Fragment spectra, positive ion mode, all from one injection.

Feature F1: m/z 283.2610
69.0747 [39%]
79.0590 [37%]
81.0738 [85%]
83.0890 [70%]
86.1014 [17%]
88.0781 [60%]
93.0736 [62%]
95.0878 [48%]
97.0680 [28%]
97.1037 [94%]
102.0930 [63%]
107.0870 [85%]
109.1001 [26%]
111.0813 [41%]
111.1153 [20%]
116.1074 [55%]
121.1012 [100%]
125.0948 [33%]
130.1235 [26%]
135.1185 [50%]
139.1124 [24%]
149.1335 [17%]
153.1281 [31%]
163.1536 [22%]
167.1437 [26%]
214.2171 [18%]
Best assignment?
Ion formula C18H35O2+; adduct and structure open. Some main peaks are unassigned, so the spectrum may be mixed. RT 552 s.

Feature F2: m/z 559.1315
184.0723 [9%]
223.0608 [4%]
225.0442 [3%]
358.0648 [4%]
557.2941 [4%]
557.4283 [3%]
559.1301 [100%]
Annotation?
Reads as siloxane background ion. This scan alone may not settle the call. Estimated probability 0.93. RT 547 s.

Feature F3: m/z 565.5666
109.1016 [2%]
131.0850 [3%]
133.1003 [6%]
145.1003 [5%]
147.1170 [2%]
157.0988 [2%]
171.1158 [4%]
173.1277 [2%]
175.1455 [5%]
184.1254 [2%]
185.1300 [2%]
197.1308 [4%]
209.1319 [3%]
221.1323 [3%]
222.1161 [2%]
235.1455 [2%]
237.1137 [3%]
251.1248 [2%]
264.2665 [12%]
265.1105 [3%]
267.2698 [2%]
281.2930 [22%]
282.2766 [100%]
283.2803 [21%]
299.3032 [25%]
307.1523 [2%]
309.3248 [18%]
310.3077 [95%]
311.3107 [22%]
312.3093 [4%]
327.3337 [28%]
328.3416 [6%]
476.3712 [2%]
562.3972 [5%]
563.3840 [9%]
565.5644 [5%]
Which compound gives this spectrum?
Tentatively N-[2-(hexadecanoylamino)ethyl]octadecanamide, CCCCCCCCCCCCCCCCCC(=O)NCCNC(=O)CCCCCCCCCCCCCCC or a related isomer (C36H72N2O2, [M+H]+). Estimated probability 0.52. RT 605 s.
Peaks: 565.5644 C36H73N2O2+ precursor; 327.3337 C20H43N2O+; 310.3077 C20H40NO+; 309.3248 C20H41N2+; 299.3032 C18H39N2O+; 282.2766 C18H36NO+; 281.2930 C18H37N2+; 264.2665 C18H34N+; 175.1455 C8H19N2O2+; 145.1003 C11H13+; 133.1003 C10H13+
Candidates for C36H72N2O2 [M+H]+, with the chance of each: N-[2-(hexadecanoylamino)ethyl]octadecanamide, CCCCCCCCCCCCCCCCCC(=O)NCCNC(=O)CCCCCCCCCCCCCCC, p=0.48; other, p=0.52

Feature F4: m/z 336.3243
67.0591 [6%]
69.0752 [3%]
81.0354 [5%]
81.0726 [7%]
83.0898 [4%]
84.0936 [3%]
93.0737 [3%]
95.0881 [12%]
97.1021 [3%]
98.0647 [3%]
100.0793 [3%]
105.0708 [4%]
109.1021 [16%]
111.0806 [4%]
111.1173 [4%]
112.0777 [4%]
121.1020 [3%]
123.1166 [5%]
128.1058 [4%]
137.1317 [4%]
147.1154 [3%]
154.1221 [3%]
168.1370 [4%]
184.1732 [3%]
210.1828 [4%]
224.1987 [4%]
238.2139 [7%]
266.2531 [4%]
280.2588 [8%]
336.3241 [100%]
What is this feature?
Tentative composition C22H42NO+. This scan alone may not settle the call. Estimated probability 0.73. RT 564 s.
Peaks: 336.3241 C22H42NO+ precursor; 238.2139 C15H28NO+; 224.1987 C14H26NO+; 210.1828 C13H24NO+; 168.1370 C10H18NO+; 154.1221 C9H16NO+; 147.1154 C11H15+; 137.1317 C10H17+; 128.1058 C7H14NO+; 123.1166 C9H15+; 121.1020 C9H13+; 111.1173 C8H15+; 111.0806 C7H11O+; 109.1021 C8H13+; 105.0708 C8H9+; 97.1021 C7H13+

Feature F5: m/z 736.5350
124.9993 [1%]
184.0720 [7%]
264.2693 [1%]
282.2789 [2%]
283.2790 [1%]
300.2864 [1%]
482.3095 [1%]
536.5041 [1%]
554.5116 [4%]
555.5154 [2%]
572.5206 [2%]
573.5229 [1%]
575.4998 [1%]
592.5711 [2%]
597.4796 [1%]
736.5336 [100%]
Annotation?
Ranked ion formulas (unconfirmed): C40H75NNaO9+, score 0.11. RT 602 s.

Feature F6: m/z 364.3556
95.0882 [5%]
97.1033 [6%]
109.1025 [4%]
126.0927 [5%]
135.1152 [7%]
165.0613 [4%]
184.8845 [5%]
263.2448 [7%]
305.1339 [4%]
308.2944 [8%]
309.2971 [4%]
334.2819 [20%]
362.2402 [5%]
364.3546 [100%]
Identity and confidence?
Tentative composition C24H46NO+. This scan alone may not settle the call. RT 614 s.

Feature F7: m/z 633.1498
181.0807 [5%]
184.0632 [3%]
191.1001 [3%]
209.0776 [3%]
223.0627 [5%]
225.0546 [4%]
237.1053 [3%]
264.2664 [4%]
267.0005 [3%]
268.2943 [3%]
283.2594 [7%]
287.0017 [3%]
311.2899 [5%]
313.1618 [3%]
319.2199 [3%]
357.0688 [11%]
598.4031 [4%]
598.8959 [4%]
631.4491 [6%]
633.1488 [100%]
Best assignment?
Reads as siloxane background ion. This scan alone may not settle the call. Estimated probability 0.93. RT 582 s.

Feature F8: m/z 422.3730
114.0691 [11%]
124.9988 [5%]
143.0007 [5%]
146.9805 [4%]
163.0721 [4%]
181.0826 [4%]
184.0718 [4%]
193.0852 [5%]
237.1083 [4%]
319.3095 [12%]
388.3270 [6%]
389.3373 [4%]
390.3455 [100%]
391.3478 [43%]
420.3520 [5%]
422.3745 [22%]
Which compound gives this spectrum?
Neutral losses: CH4O to 390.3455. Ranked ion formulas (unconfirmed): C25H48N3O2+, score 0.17. RT 555 s.

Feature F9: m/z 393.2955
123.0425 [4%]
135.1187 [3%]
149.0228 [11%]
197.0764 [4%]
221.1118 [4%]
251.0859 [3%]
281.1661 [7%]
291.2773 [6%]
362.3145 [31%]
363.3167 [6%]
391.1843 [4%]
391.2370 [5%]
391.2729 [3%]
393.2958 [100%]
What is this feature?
Tentative composition C22H42NaO4+. This scan alone may not settle the call. RT 592 s.

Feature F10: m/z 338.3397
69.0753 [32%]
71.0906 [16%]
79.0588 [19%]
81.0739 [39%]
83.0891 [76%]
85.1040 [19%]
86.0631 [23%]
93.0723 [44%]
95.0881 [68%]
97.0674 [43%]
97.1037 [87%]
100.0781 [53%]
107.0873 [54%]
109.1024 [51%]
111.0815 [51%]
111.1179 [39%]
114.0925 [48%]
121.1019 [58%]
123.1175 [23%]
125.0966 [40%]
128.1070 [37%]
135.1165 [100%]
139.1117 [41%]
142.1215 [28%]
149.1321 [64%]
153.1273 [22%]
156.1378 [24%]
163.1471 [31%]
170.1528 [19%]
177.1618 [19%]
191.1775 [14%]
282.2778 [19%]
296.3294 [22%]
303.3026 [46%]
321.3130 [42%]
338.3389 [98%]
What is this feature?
Ion C22H44NO+, likely [M+H]+ of C22H43NO; structure open. Class: Fatty Acyls. Estimated probability 0.97. RT 592 s.
Peaks: 338.3389 C22H44NO+ precursor; 321.3130 C22H41O+; 303.3026 C22H39+; 296.3294 C20H42N+; 282.2778 C18H36NO+; 177.1618 C13H21+; 170.1528 C10H20NO+; 163.1471 C12H19+; 156.1378 C9H18NO+; 153.1273 C10H17O+; 149.1321 C11H17+; 142.1215 C8H16NO+; 139.1117 C9H15O+; 135.1165 C10H15+; 128.1070 C7H14NO+; 125.0966 C8H13O+; 123.1175 C9H15+; 121.1019 C9H13+; 114.0925 C6H12NO+; 111.1179 C8H15+; 111.0815 C7H11O+; 109.1024 C8H13+

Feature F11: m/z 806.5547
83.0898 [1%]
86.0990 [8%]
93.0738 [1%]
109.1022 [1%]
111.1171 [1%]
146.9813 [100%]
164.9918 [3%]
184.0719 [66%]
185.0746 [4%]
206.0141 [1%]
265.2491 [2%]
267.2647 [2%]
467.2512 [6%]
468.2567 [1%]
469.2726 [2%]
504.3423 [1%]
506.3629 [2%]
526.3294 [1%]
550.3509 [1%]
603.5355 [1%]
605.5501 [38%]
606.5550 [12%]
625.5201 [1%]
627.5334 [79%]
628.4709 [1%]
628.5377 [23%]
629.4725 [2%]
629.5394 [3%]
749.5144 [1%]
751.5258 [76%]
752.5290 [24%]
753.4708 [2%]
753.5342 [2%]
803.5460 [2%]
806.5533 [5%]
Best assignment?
Tentative composition C44H82NNaO8P+. Class: Glycerophospholipids. This scan alone may not settle the call. Estimated probability 0.67. RT 550 s.
Peaks: 146.9813 C2H5NaO4P+

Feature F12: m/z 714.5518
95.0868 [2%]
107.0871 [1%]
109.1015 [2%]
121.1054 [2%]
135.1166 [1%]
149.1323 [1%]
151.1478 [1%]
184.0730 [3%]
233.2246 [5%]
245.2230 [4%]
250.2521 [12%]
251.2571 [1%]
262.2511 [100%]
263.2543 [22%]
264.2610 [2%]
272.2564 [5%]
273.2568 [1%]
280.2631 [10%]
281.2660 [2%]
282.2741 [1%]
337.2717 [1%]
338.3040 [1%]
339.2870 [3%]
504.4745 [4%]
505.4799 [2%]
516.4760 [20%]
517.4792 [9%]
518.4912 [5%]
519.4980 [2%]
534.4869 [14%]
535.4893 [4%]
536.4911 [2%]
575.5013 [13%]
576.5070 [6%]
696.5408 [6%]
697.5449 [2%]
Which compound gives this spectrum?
A weak lead: HexCer 34:2;O3, C40H75NO9, [M+H]+. Estimated probability 0.52. RT 604 s.
Peaks: 696.5408 C40H74NO8+; 575.5013 C37H67O4+; 534.4869 C34H64NO3+; 518.4912 C34H64NO2+; 516.4760 C34H62NO2+; 504.4745 C33H62NO2+; 280.2631 C18H34NO+; 272.2564 C16H34NO2+; 262.2511 C18H32N+; 250.2521 C17H32N+; 233.2246 C17H29+

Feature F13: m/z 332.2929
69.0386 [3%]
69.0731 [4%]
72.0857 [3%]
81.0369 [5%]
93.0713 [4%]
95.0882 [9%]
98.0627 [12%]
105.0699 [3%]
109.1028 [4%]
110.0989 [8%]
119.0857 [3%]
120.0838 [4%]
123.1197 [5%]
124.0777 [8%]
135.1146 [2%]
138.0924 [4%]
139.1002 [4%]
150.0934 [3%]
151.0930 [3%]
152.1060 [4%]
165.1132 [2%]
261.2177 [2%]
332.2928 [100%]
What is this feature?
Tentative composition C22H38NO+. This scan alone may not settle the call. RT 556 s.

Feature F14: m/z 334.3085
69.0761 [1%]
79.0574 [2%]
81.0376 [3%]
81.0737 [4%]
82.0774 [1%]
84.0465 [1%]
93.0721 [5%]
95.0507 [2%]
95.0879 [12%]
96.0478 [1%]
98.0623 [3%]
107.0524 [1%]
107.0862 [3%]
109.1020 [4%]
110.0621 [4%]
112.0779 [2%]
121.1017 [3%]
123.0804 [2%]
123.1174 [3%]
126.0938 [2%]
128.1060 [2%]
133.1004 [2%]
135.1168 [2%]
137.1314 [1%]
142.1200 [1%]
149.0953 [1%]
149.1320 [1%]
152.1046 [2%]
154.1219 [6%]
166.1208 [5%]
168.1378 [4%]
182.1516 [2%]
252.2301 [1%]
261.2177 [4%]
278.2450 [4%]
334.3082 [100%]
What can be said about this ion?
Tentative composition C22H40NO+. Estimated probability 0.89. RT 553 s.
Peaks: 334.3082 C22H40NO+ precursor; 278.2450 C18H32NO+; 261.2177 C18H29O+; 252.2301 C16H30NO+; 182.1516 C11H20NO+; 168.1378 C10H18NO+; 166.1208 C10H16NO+; 154.1219 C9H16NO+; 149.1320 C11H17+; 149.0953 C10H13O+; 137.1314 C10H17+; 135.1168 C10H15+; 133.1004 C10H13+; 128.1060 C7H14NO+; 123.1174 C9H15+; 123.0804 C8H11O+; 121.1017 C9H13+; 109.1020 C8H13+; 107.0862 C8H11+; 95.0507 C6H7O+

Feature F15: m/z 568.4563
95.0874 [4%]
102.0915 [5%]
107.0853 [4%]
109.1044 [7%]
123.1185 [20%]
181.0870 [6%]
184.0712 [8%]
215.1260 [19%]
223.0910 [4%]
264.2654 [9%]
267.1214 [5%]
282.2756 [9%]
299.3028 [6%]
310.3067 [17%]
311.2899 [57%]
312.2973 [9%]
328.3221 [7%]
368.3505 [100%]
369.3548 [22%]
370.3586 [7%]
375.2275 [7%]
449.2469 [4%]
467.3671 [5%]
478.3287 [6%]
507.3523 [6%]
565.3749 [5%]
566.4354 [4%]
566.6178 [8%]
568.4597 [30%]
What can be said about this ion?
Ion C33H62NO6+, likely [M+H]+ of C33H61NO6; structure open. Estimated probability 0.80. RT 528 s.
Peaks: 568.4597 C33H62NO6+ precursor; 467.3671 C28H51O5+; 368.3505 C23H46NO2+; 328.3221 C20H42NO2+; 310.3067 C20H40NO+; 282.2756 C18H36NO+; 267.1214 C14H19O5+; 264.2654 C18H34N+; 215.1260 C11H19O4+; 181.0870 C10H13O3+; 123.1185 C9H15+; 107.0853 C8H11+; 102.0915 C5H12NO+
Candidates for C33H61NO6 [M+H]+, with the chance of each: CCCCCCCCCCCCCCCCCC(=O)OCCN1C(C)(C)CC(OC(=O)CCC(=O)O)CC1(C)C (in silico), p=0.21; other, p=0.79

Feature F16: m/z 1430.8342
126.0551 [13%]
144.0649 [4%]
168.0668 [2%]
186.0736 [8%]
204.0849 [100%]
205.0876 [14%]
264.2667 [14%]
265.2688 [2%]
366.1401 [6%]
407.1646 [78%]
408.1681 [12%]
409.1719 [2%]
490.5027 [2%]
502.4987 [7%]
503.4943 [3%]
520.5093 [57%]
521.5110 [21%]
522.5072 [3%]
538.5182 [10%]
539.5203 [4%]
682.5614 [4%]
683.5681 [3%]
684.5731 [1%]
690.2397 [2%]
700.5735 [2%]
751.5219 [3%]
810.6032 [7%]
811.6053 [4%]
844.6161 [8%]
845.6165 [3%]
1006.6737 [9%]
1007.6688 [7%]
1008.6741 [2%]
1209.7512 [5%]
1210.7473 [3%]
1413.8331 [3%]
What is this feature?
Tentatively i-Forssman d18:1/16:0, CCCCCCCCCCCCCC=CC(O)C(COC1OC(CO)C(OC2OC(CO)C(O)C(OC3OC(CO)C(O)C(OC4OC(CO)C(O)C(OC5OC(CO)C(O)C(O)C5NC(C)=O)C4NC(C)=O)C3O)C2O)C(O)C1O)NC(=O)CCCCCCCCCCCCCCC or a related isomer (C68H123N3O28, [M+H]+). Class: Sphingolipids. Estimated probability 0.53. RT 562 s.
Peaks: 264.2667 C18H34N+; 204.0849 C8H14NO5+; 144.0649 C6H10NO3+; 126.0551 C6H8NO2+
Candidates for C68H123N3O28 [M+H]+, with the chance of each: Forssman d18:1/16:0, CCCCCCCCCCCCCC=CC(O)C(COC1OC(CO)C(OC2OC(CO)C(OC3OC(CO)C(O)C(OC4OC(CO)C(O)C(OC5OC(CO)C(O)C(O)C5NC(C)=O)C4NC(C)=O)C3O)C(O)C2O)C(O)C1O)NC(=O)CCCCCCCCCCCCCCC, p=0.19; i-Forssman d18:1/16:0, CCCCCCCCCCCCCC=CC(O)C(COC1OC(CO)C(OC2OC(CO)C(O)C(OC3OC(CO)C(O)C(OC4OC(CO)C(O)C(OC5OC(CO)C(O)C(O)C5NC(C)=O)C4NC(C)=O)C3O)C2O)C(O)C1O)NC(=O)CCCCCCCCCCCCCCC, p=0.17; CCCCCCCCCCCCCC=CC(O)C(COC1OC(CO)C(OC2OC(CO)C(OC3OC(CO)C(O)C(OC4OC(COC5OC(CO)C(O)C(O)C5NC(C)=O)C(O)C(O)C4NC(C)=O)C3O)C(O)C2O)C(O)C1O)NC(=O)CCCCCCCCCCCCCCC, p=0.04; other, p=0.60

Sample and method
Source given for the study: food metagenome
MS platform: maXis
Study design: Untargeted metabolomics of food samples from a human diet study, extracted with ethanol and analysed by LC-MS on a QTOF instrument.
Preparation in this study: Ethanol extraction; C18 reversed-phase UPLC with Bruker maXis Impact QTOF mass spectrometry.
This injection: method: C18 RP-UPLC, Bruker maXis Impact QTOF; extract: ethanol; material: food
Title: ONR - Human Diet - QTOF
